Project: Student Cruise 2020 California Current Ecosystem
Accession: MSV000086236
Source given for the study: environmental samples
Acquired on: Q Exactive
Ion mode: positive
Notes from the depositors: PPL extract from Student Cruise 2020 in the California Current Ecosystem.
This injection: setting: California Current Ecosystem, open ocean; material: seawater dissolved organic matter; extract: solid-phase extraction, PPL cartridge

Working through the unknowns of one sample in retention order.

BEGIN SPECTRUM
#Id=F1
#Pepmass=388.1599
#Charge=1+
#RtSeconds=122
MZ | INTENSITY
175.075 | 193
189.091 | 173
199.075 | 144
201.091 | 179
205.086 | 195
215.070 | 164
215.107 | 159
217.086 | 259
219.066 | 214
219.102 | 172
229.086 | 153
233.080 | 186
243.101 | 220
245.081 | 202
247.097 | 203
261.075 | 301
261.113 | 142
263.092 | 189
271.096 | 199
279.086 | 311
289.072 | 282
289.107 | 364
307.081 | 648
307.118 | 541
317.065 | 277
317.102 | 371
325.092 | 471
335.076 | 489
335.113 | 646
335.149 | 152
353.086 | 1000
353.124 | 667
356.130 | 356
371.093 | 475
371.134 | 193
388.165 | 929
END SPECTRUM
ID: Neutral losses: NH3 to 371.134, H2O + NH3 to 353.124.

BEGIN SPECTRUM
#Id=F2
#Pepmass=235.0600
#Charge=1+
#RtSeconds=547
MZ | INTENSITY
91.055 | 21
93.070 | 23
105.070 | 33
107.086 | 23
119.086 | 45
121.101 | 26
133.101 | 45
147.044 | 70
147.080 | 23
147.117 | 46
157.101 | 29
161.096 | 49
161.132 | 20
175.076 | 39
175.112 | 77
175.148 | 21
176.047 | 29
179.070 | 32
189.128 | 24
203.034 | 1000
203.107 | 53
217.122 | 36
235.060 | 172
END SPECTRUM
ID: Likely formula C12H10O5 ([M+H]+, ion C12H11O5+).
Peak assignments: 119.086 = C9H11+; 147.044 = C9H7O2+ loss of C3H4O3; 203.034 = C11H7O4+ loss of CH4O; 235.060 = precursor

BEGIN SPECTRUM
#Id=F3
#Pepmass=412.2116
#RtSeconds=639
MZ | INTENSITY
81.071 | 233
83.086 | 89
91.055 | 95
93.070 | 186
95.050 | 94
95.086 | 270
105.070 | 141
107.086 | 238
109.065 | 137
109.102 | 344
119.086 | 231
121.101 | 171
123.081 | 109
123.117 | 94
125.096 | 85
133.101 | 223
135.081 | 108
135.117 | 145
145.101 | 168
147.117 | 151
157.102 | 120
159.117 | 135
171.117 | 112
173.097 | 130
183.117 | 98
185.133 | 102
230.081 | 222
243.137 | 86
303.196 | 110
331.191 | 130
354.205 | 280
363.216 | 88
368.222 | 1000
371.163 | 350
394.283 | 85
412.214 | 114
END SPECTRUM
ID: Neutral losses: CO2 to 368.222. By mass alone: 171.117 C13H15+, 159.117 C12H15+, 157.102 C12H13+, 147.117 C11H15+, 145.101 C11H13+, 135.117 C10H15+, 135.081 C9H11O+, 133.101 C10H13+, 125.096 C8H13O+, 123.117 C9H15+, 123.081 C8H11O+, 121.101 C9H13+, 119.086 C9H11+, 109.102 C8H13+, 109.065 C7H9O+, 107.086 C8H11+, 105.070 C8H9+, 95.086 C7H11+, 95.050 C6H7O+, 93.070 C7H9+, 83.086 C6H11+, 81.071 C6H9+.

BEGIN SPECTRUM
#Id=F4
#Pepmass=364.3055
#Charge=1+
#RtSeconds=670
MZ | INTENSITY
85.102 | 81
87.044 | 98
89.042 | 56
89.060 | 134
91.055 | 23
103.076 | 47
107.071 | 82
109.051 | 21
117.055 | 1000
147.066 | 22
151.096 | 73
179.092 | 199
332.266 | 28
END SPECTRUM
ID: [M+NH4]+ of C19H38O5; a weak lead is methyl 2-[2-(2-dodecoxyethoxy)ethoxy]acetate, CCCCCCCCCCCCOCCOCCOCC(=O)OC or something close to it.
Peak assignments: 85.102 = C6H13+; 87.044 = C4H7O2+; 103.076 = C5H11O2+; 107.071 = C4H11O3+; 117.055 = C5H9O3+; 151.096 = C6H15O4+; 179.092 = C7H15O5+
Candidates for C19H38O5 [M+NH4]+, with the chance of each: 0.55 methyl 2-[2-(2-dodecoxyethoxy)ethoxy]acetate, CCCCCCCCCCCCOCCOCCOCC(=O)OC; 0.45 other
